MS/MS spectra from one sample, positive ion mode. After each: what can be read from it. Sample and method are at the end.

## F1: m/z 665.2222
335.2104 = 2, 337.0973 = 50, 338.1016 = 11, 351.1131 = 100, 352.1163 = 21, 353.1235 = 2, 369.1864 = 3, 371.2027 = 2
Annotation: Candidate ion formulas, none certain: C35H37O13+ (97% of fragment height). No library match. RT 381 s.

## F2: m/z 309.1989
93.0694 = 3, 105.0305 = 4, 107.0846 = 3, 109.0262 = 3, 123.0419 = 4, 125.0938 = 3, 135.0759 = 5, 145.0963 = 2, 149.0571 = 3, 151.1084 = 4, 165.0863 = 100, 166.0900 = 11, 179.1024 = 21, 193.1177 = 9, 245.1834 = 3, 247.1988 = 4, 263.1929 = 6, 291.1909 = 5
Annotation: Candidate ion formulas, none certain: C13H29N2O6+ (75% of fragment height). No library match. RT 389 s.

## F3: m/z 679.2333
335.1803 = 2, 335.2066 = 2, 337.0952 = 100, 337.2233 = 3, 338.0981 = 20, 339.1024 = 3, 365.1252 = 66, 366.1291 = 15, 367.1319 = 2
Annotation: Candidate ion formulas, none certain: C43H35O8+ (95% of fragment height). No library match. RT 395 s.

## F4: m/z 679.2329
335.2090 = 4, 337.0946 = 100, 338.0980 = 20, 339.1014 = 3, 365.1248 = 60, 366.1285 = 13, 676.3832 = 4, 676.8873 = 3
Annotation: Candidate ion formulas, none certain: C43H35O8+ (87% of fragment height). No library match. RT 398 s.

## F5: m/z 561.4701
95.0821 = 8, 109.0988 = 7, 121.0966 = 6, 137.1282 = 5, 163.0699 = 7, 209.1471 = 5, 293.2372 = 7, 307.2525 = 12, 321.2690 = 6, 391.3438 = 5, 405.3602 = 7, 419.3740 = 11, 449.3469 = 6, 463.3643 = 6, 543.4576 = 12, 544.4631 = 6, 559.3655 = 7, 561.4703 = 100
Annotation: Neutral losses: H2O to 543.4576. No confident formula. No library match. RT 405 s.

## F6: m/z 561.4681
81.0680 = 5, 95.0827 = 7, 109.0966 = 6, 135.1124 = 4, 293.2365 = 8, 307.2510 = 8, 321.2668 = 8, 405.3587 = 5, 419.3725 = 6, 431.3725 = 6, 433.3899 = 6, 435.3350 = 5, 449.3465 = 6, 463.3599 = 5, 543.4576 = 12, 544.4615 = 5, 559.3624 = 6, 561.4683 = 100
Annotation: Neutral losses: H2O to 543.4576. No confident formula. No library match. RT 410 s.

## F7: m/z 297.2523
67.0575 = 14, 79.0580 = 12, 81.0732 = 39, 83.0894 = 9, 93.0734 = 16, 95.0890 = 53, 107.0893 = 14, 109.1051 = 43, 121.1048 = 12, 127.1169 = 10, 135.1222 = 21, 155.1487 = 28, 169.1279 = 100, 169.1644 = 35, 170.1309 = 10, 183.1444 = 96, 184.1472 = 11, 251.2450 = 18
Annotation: Neutral losses: CH2O2 to 251.2450. No confident formula. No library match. RT 424 s.

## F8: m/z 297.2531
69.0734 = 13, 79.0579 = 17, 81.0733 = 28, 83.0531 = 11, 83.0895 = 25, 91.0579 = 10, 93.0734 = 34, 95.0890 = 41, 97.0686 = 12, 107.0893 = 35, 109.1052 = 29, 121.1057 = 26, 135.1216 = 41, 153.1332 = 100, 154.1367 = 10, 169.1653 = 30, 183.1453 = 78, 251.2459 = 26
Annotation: Neutral losses: CH2O2 to 251.2459. No confident formula. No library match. RT 427 s.

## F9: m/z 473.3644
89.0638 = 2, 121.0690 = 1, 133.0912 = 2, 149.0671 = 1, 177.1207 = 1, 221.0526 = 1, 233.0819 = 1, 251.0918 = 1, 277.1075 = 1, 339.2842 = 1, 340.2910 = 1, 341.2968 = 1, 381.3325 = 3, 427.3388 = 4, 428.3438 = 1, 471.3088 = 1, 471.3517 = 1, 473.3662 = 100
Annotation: Tentative composition C30H49O4+. A better scan would help confirm this. RT 429 s.

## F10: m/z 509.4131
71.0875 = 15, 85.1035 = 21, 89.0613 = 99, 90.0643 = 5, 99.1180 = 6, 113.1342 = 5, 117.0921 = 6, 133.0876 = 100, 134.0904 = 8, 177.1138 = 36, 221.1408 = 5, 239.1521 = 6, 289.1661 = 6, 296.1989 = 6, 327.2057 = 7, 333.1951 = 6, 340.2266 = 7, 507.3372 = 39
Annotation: Fragments with one fitting formula: 113.1342 C8H17+, 99.1180 C7H15+, 89.0613 C4H9O2+, 71.0875 C5H11+. Possible markers: 89.0613 (polyethylene glycol unit). No confident formula. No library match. RT 438 s.

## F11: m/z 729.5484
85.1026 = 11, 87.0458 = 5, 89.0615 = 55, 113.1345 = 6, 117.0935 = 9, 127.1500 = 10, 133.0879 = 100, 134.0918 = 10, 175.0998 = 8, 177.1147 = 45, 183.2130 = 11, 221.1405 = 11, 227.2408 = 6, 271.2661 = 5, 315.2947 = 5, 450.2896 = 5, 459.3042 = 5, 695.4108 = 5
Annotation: Fragments with one fitting formula: 127.1500 C9H19+, 113.1345 C8H17+, 89.0615 C4H9O2+, 87.0458 C4H7O2+, 85.1026 C6H13+. Possible markers: 89.0615 (polyethylene glycol unit). No confident formula. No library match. RT 441 s.

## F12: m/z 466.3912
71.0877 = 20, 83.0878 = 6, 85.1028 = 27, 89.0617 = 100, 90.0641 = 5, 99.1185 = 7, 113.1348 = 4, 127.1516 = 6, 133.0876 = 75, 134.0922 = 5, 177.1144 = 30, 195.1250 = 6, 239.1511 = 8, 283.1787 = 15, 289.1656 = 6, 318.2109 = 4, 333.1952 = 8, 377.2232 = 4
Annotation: Fragments with one fitting formula: 99.1185 C7H15+, 89.0617 C4H9O2+, 85.1028 C6H13+. Possible markers: 89.0617 (polyethylene glycol unit). No confident formula. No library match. RT 443 s.

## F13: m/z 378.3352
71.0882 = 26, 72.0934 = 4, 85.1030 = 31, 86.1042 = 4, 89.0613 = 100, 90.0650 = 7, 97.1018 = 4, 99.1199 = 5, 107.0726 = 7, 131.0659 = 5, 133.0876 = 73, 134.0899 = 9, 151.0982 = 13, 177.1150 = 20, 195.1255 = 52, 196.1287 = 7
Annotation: Fragments with one fitting formula: 89.0613 C4H9O2+, 85.1030 C6H13+. Possible markers: 89.0613 (polyethylene glycol unit). No confident formula. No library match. RT 444 s.

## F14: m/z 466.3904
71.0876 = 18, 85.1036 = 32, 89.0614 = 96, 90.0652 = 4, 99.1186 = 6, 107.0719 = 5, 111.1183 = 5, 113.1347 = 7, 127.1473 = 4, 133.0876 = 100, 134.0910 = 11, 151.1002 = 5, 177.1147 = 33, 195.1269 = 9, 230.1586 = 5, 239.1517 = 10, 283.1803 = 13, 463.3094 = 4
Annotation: Fragments with one fitting formula: 99.1186 C7H15+, 89.0614 C4H9O2+, 71.0876 C5H11+. Possible markers: 89.0614 (polyethylene glycol unit). No confident formula. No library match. RT 445 s.

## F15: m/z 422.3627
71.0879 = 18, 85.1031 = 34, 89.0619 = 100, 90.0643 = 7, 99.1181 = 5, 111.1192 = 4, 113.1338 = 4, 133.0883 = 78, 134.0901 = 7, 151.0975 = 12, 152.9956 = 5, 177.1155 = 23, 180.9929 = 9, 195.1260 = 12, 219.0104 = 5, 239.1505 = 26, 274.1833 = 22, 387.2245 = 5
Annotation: Fragments with one fitting formula: 99.1181 C7H15+, 85.1031 C6H13+. No confident formula. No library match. RT 446 s.

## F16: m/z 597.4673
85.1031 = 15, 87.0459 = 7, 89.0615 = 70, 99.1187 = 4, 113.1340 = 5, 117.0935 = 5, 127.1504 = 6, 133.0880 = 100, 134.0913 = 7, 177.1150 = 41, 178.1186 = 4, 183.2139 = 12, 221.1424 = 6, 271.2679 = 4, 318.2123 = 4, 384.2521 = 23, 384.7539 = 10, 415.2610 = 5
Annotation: Fragments with one fitting formula: 113.1340 C8H17+, 89.0615 C4H9O2+, 87.0459 C4H7O2+, 85.1031 C6H13+. Possible markers: 89.0615 (polyethylene glycol unit). No confident formula. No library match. RT 448 s.

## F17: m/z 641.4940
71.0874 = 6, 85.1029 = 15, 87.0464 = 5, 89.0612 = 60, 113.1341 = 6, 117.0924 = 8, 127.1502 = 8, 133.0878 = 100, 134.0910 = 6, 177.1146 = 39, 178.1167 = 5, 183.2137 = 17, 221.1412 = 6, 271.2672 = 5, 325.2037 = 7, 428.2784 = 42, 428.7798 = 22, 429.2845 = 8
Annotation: Fragments with one fitting formula: 127.1502 C9H19+, 113.1341 C8H17+, 89.0612 C4H9O2+, 85.1029 C6H13+, 71.0874 C5H11+. Possible markers: 89.0612 (polyethylene glycol unit). No confident formula. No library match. RT 449 s.

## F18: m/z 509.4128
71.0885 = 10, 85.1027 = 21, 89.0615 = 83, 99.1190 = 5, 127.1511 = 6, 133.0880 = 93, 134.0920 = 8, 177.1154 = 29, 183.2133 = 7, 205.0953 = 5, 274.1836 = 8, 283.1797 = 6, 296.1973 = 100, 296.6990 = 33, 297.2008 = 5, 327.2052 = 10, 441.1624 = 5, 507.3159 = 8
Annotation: Fragments with one fitting formula: 89.0615 C4H9O2+, 85.1027 C6H13+. Possible markers: 89.0615 (polyethylene glycol unit). No confident formula. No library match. RT 450 s.

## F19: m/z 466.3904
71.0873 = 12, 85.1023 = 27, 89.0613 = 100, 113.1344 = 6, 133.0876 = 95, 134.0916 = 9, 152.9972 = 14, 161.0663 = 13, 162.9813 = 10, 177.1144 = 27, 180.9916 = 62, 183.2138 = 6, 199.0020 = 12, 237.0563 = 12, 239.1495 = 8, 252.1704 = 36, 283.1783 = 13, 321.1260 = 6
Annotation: Fragments with one fitting formula: 113.1344 C8H17+, 89.0613 C4H9O2+, 85.1023 C6H13+, 71.0873 C5H11+. Possible markers: 89.0613 (polyethylene glycol unit). No confident formula. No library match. RT 452 s.

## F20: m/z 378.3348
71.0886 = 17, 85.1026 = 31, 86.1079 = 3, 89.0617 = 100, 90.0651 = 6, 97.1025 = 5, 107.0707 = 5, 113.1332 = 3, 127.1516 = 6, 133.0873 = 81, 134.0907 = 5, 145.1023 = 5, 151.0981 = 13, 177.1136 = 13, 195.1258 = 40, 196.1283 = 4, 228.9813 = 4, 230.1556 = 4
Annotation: Fragments with one fitting formula: 89.0617 C4H9O2+, 85.1026 C6H13+. Possible markers: 89.0617 (polyethylene glycol unit). No confident formula. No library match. RT 452 s.

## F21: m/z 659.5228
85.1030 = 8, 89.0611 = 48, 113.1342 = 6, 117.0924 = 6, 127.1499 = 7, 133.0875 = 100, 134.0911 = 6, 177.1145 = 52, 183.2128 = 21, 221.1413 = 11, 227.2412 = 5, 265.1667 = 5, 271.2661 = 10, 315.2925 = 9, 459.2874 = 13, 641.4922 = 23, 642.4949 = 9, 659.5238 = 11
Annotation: Tentative composition C39H72NaO6+. The call may need more than this one scan. RT 454 s.

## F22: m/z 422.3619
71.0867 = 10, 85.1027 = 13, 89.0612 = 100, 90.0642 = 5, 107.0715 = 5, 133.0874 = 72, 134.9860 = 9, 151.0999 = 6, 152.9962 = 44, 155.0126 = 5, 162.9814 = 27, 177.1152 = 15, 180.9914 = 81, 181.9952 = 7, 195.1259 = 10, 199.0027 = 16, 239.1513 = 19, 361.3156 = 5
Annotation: Fragments with one fitting formula: 89.0612 C4H9O2+, 85.1027 C6H13+, 71.0867 C5H11+. Possible markers: 89.0612 (polyethylene glycol unit). No confident formula. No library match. RT 458 s.

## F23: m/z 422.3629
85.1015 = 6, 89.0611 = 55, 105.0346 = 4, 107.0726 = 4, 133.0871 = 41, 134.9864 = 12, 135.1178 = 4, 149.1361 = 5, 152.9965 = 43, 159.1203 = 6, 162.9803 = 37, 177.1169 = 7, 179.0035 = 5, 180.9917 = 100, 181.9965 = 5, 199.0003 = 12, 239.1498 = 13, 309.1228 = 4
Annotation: Fragments with one fitting formula: 89.0611 C4H9O2+, 85.1015 C6H13+. Possible markers: 89.0611 (polyethylene glycol unit). No confident formula. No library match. RT 462 s.

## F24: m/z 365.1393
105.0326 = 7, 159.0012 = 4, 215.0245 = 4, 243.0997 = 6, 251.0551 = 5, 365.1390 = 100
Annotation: Tentative composition C20H22NaO5+. A better scan would help confirm this. RT 465 s.

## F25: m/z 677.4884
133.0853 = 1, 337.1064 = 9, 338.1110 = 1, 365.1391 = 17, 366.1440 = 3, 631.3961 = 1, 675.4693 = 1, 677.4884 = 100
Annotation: Tentative composition C34H70NaO11+. This ion alone may not settle the call. RT 467 s.

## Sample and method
Sample origin: Homo sapiens
Instrument: maXis
Preparation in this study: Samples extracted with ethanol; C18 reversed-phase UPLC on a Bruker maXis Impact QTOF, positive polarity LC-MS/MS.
Sample: clinical group: healthy late preterm infant; method: C18 RP-UPLC maXis Impact positive mode; material: oral cavity swab
